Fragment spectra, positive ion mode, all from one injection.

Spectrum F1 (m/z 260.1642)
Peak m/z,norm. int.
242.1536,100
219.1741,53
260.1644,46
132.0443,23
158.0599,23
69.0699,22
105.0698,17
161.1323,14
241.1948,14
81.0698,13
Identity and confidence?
Ion C16H22NO2+, likely [M+H]+ of C16H21NO2; structure open. Estimated probability 0.74. Retention time: 366 s.
Ranked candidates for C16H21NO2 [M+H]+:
  3-(3,5-dimethylcyclohexyl)-3-hydroxy-1H-indol-2-one, CC1CC(C)CC(C2(O)C(=O)Nc3ccccc32)C1: 0.08
  3-(3-ethylcyclohexyl)-3-hydroxy-1H-indol-2-one, CCC1CCCC(C2(O)C(=O)Nc3ccccc32)C1: 0.05
  3-(2-ethylcyclohexyl)-3-hydroxy-1H-indol-2-one, CCC1CCCCC1C1(O)C(=O)Nc2ccccc21: 0.03
  none of these: 0.84
Assigned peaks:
  69.0699 C5H9+ loss of C11H13NO2
  81.0698 C6H9+ loss of C10H13NO2
  105.0698 C8H9+ loss of C8H13NO2
  132.0443 C8H6NO+ loss of C8H16O
  158.0599 C10H8NO+ loss of C6H14O
  161.1323 C12H17+ loss of C4H5NO2
  242.1536 C16H20NO+ loss of H2O
  260.1644 C16H22NO2+ precursor

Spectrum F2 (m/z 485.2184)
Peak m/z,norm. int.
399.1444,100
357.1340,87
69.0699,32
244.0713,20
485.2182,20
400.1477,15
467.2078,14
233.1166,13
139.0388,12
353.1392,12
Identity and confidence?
Ion C28H29N4O4+, likely [M+H]+ of C28H28N4O4; structure open. Likely class: Indoles and derivatives. Estimated probability 0.90. Retention time: 329 s.
Ranked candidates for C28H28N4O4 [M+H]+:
  5-N-Acetyl-15b-hydroxyardeemin, C=CC(C)(C)C12CC3(O)c4nc5ccccc5c(=O)n4C(C)C(=O)N3C1N(C(C)=O)c1ccccc12: 0.49
  5-N-acetyl-16alpha-hydroxyardeemin, C=CC(C)(C)C12c3ccccc3N(C(C)=O)C1N1C(=O)C(C)n3c(nc4ccccc4c3=O)C1C2O: 0.14
  none of these: 0.37
Assigned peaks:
  69.0699 C5H9+
  139.0388 C7H7O3+
  233.1166 C14H17O3+
  244.0713 C12H10N3O3+
  353.1392 C22H17N4O+ loss of C6H12O3
  357.1340 C21H17N4O2+ loss of C7H12O2
  399.1444 C23H19N4O3+ loss of C5H10O
  467.2078 C28H27N4O3+ loss of H2O
  485.2182 C28H29N4O4+ precursor

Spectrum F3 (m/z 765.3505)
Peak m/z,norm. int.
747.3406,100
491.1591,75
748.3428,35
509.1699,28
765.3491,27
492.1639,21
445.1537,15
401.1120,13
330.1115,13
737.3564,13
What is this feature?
Mass differences fit H2O to 747.3406, CO to 737.3564. Formula: undetermined. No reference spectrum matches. Retention time: 368 s.

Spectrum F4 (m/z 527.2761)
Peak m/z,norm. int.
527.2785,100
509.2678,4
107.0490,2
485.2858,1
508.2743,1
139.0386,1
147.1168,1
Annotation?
Ion formula probably C29H44KO6+. This ion alone may not settle the call. Retention time: 314 s.

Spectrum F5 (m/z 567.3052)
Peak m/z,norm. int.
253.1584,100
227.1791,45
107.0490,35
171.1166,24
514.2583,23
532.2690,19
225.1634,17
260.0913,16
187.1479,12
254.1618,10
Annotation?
Ion formula probably C32H43N2O7+. Estimated probability 0.79. Retention time: 361 s.
Assigned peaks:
  107.0490 C7H7O+
  171.1166 C13H15+
  187.1479 C14H19+
  225.1634 C17H21+
  227.1791 C17H23+
  253.1584 C18H21O+
  260.0913 C14H14NO4+
  514.2583 C32H36NO5+ loss of 2 H2O + NH3
  532.2690 C32H38NO6+ loss of H2O + NH3

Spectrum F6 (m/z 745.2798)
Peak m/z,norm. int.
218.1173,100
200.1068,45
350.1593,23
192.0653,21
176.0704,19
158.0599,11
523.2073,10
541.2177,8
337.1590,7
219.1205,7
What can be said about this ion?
Tentative formulas, best first: C36H45N2O15+ (score 0.10, explains 93%). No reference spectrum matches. Retention time: 326 s.

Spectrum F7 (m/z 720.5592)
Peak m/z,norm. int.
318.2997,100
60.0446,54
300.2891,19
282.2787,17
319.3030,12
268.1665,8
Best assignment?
Small ions: 60.0446 C2H6NO+. Tentative formulas, best first: C39H78NO10+ (score 0.20, explains 79%). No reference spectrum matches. Retention time: 351 s.

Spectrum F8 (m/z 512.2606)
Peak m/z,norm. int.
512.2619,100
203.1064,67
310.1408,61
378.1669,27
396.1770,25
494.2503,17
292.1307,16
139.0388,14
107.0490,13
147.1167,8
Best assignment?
Ion formula probably C27H39NNaO7+. This ion alone may not settle the call. Estimated probability 0.68. Retention time: 348 s.
Assigned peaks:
  107.0490 C7H7O+
  139.0388 C7H7O3+
  147.1167 C11H15+
  203.1064 C13H15O2+
  292.1307 C17H19NNaO2+
  310.1408 C17H21NNaO3+
  378.1669 C21H25NNaO4+ loss of C6H14O3
  396.1770 C21H27NNaO5+ loss of C6H12O2
  494.2503 C27H37NNaO6+ loss of H2O
  512.2619 C27H39NNaO7+ precursor

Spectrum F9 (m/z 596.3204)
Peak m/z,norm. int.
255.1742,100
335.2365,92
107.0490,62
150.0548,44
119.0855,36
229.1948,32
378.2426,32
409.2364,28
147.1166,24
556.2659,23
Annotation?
Small ions: 147.1166 C11H15+, 119.0855 C9H11+, 107.0490 C7H7O+. Formula: undetermined. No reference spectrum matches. Retention time: 366 s.

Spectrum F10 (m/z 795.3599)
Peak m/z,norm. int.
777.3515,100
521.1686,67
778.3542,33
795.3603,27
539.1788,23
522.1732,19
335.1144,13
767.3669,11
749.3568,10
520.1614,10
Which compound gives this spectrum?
Mass differences fit CO to 767.3669. Formula: undetermined. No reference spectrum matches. Retention time: 375 s.

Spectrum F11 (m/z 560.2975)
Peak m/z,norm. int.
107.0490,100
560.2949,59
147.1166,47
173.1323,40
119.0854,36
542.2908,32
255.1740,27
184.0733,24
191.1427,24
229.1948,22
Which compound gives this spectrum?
Tentative formulas, best first: C27H47NO9P+ (score 0.74, explains 82%); C29H42N3O8+ (score 0.13, explains 82%). Top candidate: [M+H]+ of C27H46NO9P. Assuming C27H47NO9P+: fragment formulas: 255.1740 C18H23O+, 229.1948 C17H25+, 191.1427 C13H19O+, 184.0733 C5H15NO4P+, 173.1323 C13H17+, 147.1166 C11H15+, 119.0854 C9H11+, 107.0490 C7H7O+. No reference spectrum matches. Retention time: 339 s.

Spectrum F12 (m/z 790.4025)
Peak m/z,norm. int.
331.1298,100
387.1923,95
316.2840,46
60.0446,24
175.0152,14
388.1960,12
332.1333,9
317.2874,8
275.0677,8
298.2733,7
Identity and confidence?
Small ions: 60.0446 C2H6NO+. Formula: undetermined. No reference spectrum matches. Retention time: 340 s.

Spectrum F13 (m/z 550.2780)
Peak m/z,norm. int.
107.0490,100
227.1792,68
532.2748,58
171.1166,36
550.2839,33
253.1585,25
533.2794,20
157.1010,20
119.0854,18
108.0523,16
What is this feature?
Ion formula probably C32H40NO7+. This ion alone may not settle the call. Estimated probability 0.50. Retention time: 360 s.
Assigned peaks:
  107.0490 C7H7O+
  119.0854 C9H11+
  157.1010 C12H13+
  171.1166 C13H15+
  227.1792 C17H23+
  253.1585 C18H21O+
  550.2839 C32H40NO7+ precursor

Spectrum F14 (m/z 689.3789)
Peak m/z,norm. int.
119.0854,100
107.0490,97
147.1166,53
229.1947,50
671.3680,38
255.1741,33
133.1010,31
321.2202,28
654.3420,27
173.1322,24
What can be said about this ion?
Mass differences fit H2O to 671.3680, H2O + NH3 to 654.3420. Tentative formulas, best first: C40H53N2O8+ (score 0.53, explains 100%). Top candidate: [M+H]+ of C40H52N2O8. Assuming C40H53N2O8+: fragments: 671.3680 C40H51N2O7+, 654.3420 C40H48NO7+, 321.2202 C23H29O+, 255.1741 C18H23O+, 229.1947 C17H25+, 173.1322 C13H17+, 147.1166 C11H15+, 133.1010 C10H13+, 119.0854 C9H11+, 107.0490 C7H7O+. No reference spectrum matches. Retention time: 372 s.

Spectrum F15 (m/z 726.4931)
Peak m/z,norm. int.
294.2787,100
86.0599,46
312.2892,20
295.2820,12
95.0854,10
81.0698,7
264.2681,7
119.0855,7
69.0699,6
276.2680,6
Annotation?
Tentative formulas, best first: C43H68NO8+ (score 0.79, explains 94%). Assuming C43H68NO8+: assigned ions: 312.2892 C19H38NO2+, 294.2787 C19H36NO+, 276.2680 C19H34N+, 264.2681 C18H34N+, 119.0855 C9H11+, 95.0854 C7H11+, 86.0599 C4H8NO+, 81.0698 C6H9+, 69.0699 C5H9+. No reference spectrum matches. Retention time: 364 s.

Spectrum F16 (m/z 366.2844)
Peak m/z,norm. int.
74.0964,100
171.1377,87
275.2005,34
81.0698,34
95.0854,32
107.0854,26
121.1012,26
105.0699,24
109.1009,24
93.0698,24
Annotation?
Ion formula probably C18H40NO6+. This spectrum alone may not be enough to confirm it. Estimated probability 0.59. Retention time: 312 s.
Assigned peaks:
  81.0698 C6H9+
  93.0698 C7H9+
  95.0854 C7H11+
  105.0699 C8H9+
  107.0854 C8H11+
  109.1009 C8H13+
  171.1377 C10H19O2+ loss of C8H21NO4

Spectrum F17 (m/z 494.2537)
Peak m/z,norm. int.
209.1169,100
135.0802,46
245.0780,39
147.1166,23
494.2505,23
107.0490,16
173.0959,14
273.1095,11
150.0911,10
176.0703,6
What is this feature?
Small ions: 150.0911 C9H12NO+, 147.1166 C11H15+, 135.0802 C9H11O+, 107.0490 C7H7O+. Tentative formulas, best first: C24H41NNaO6S+ (score 0.21, explains 93%). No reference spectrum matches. Retention time: 338 s.

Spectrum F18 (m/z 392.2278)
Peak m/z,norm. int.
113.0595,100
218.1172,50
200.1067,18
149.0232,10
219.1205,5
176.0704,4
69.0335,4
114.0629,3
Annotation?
[M+NH4]+ of C18H30O8; best candidate, uncertain: C=C(C)C(=O)OCCOCCOCCOCCOCCOC(=O)C(=C)C. Estimated probability 0.56. Retention time: 307 s.
Ranked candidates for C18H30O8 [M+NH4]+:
  C=C(C)C(=O)OCCOCCOCCOCCOCCOC(=O)C(=C)C: 0.56
  none of these: 0.44
Assigned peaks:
  113.0595 C6H9O2+
  149.0232 C8H5O3+
  176.0704 C10H10NO2+
  200.1067 C13H14NO+ loss of C5H20O7

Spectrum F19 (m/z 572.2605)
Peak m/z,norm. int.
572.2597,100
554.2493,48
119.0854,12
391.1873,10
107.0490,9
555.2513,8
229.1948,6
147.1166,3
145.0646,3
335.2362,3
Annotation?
Ion formula probably C32H39NNaO7+. This ion alone may not settle the call. Estimated probability 0.77. Retention time: 361 s.
Assigned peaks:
  107.0490 C7H7O+
  119.0854 C9H11+
  145.0646 C10H9O+
  147.1166 C11H15+
  229.1948 C17H25+
  335.2362 C24H31O+
  391.1873 C23H28NaO4+ loss of C9H11NO3
  554.2493 C32H37NNaO6+ loss of H2O
  572.2597 C32H39NNaO7+ precursor

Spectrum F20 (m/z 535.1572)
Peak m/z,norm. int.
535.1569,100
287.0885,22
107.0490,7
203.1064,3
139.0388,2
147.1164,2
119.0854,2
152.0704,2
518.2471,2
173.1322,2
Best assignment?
Small ions: 173.1322 C13H17+, 152.0704 C8H10NO2+, 147.1164 C11H15+, 139.0388 C7H7O3+, 119.0854 C9H11+, 107.0490 C7H7O+. Formula: undetermined. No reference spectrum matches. Retention time: 358 s.

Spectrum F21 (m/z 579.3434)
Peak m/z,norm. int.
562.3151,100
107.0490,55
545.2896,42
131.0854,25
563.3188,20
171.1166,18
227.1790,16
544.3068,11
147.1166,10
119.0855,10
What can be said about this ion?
Mass differences fit H2O + NH3 to 544.3068. Small ions: 171.1166 C13H15+, 147.1166 C11H15+, 131.0854 C10H11+, 119.0855 C9H11+, 107.0490 C7H7O+. Tentative formulas, best first: C34H47N2O6+ (score 0.23, explains 78%). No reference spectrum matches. Retention time: 337 s.

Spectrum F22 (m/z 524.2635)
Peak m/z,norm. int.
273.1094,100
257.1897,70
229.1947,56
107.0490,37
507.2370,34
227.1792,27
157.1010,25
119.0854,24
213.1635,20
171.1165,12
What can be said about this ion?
Mass differences fit NH3 to 507.2370. Small ions: 171.1165 C13H15+, 157.1010 C12H13+, 119.0854 C9H11+, 107.0490 C7H7O+. Formula: undetermined. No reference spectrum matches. Retention time: 318 s.

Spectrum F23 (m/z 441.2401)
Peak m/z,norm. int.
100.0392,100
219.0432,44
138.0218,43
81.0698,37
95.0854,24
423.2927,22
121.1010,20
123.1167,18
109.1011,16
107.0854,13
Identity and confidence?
Small ions: 123.1167 C9H15+, 109.1011 C8H13+, 107.0854 C8H11+, 100.0392 C4H6NO2+, 95.0854 C7H11+, 81.0698 C6H9+. Formula: undetermined. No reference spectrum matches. Retention time: 326 s.

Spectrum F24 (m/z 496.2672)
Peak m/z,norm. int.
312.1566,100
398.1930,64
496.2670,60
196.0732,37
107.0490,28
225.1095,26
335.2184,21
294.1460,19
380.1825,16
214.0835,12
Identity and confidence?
Small ions: 107.0490 C7H7O+. Formula: undetermined. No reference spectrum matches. Retention time: 366 s.

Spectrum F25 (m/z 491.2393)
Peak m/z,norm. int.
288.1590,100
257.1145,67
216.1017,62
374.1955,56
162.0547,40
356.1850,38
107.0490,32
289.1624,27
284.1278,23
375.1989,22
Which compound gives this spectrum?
Ion formula probably C28H36NaO6+. This ion alone may not settle the call. Retention time: 346 s.

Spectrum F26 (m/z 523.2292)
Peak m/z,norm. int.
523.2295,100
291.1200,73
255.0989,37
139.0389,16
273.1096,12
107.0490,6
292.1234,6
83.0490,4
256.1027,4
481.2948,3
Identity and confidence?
Ion formula probably C28H36NaO8+. Estimated probability 0.89. Retention time: 304 s.
Assigned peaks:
  83.0490 C5H7O+
  107.0490 C7H7O+
  139.0389 C7H7O3+
  255.0989 C14H16NaO3+
  273.1096 C14H18NaO4+
  291.1200 C14H20NaO5+
  523.2295 C28H36NaO8+ precursor

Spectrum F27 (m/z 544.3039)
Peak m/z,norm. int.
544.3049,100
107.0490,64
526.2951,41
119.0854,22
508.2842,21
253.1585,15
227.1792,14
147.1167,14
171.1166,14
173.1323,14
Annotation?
Ion C34H42NO5+, likely [M+H]+ of C34H41NO5; structure open. Estimated probability 0.82. Retention time: 356 s.
Ranked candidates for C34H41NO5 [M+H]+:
  Phomapyrrolidone C, CC1=CC2(C)C(=C(C)C3C4CC(C)CC(C)C4C4Oc5ccc(cc5)CC5(O)N=C(O)C6(OC56)C(=O)C2C43)C1C: 0.13
  none of these: 0.87
Assigned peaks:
  107.0490 C7H7O+
  119.0854 C9H11+
  147.1167 C11H15+
  171.1166 C13H15+
  173.1323 C13H17+
  227.1792 C17H23+
  253.1585 C18H21O+
  508.2842 C34H38NO3+ loss of 2 H2O
  526.2951 C34H40NO4+ loss of H2O
  544.3049 C34H42NO5+ precursor

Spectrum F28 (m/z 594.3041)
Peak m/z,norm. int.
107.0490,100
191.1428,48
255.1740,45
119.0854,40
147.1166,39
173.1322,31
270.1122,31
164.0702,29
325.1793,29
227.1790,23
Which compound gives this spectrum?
Tentative formulas, best first: C34H44NO8+ (score 0.51, explains 100%); C26H48N3O10S+ (score 0.27, explains 100%). Assuming C34H44NO8+: assigned ions: 325.1793 C21H25O3+, 270.1122 C16H16NO3+, 255.1740 C18H23O+, 227.1790 C17H23+, 191.1428 C13H19O+, 173.1322 C13H17+, 164.0702 C9H10NO2+, 147.1166 C11H15+, 119.0854 C9H11+, 107.0490 C7H7O+. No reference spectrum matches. Retention time: 356 s.

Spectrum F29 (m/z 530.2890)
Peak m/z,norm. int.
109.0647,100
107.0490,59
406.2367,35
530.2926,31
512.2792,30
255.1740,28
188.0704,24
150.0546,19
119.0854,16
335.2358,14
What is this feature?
Ion formula probably C33H40NO5+. Estimated probability 0.61. Retention time: 366 s.
Assigned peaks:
  107.0490 C7H7O+
  109.0647 C7H9O+
  119.0854 C9H11+
  150.0546 C8H8NO2+
  188.0704 C11H10NO2+
  255.1740 C18H23O+
  335.2358 C24H31O+ loss of C9H9NO4
  406.2367 C26H32NO3+ loss of C7H8O2
  512.2792 C33H38NO4+ loss of H2O
  530.2926 C33H40NO5+ precursor

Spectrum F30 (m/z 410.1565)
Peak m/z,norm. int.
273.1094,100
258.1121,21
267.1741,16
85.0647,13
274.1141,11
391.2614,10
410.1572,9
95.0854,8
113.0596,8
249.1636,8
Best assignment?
Ion formula probably C21H25NNaO6+. This ion alone may not settle the call. Estimated probability 0.77. Retention time: 303 s.
Assigned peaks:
  85.0647 C5H9O+
  95.0854 C7H11+
  113.0596 C6H9O2+
  249.1636 C19H21+ loss of C2H4NNaO6
  258.1121 C15H16NO3+ loss of C6H9NaO3
  267.1741 C19H23O+ loss of C2H2NNaO5
  273.1094 C14H18NaO4+ loss of C7H7NO2
  410.1572 C21H25NNaO6+ precursor

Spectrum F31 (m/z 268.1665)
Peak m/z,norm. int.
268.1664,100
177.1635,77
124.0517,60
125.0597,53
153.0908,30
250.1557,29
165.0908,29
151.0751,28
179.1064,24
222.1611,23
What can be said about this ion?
Mass differences fit H2O to 250.1557, CH2O2 to 222.1611. Small ions: 125.0597 C7H9O2+. Tentative formulas, best first: C11H27NO4P+ (score 0.78, explains 96%); C13H27KNO2+ (score 0.09, explains 96%). Top candidate: [M+H]+ of C11H26NO4P. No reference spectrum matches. Retention time: 362 s.

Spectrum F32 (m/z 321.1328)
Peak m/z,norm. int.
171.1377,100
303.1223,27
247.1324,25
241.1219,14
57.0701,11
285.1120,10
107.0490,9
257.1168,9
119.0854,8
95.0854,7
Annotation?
Ion C17H21O6+, likely [M+H]+ of C17H20O6; structure open. Retention time: 314 s.

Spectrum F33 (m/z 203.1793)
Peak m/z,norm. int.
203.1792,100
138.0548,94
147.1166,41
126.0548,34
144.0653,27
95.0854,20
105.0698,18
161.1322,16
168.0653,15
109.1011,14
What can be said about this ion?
The ion is C15H23+. Retention time: 320 s.

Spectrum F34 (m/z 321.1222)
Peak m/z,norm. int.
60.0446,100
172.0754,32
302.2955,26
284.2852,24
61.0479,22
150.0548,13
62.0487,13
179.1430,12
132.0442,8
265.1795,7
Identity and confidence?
Small ions: 60.0446 C2H6NO+. Formula: undetermined. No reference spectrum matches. Retention time: 359 s.

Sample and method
Organism or sample type: Alternaria
Instrument: Q Exactive
Time: 3 weeks
Method: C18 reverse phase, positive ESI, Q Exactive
Extract: ethyl acetate
Material: fungal culture extract
Dataset: Chemical and Genetic Fungal Diversity
Accession: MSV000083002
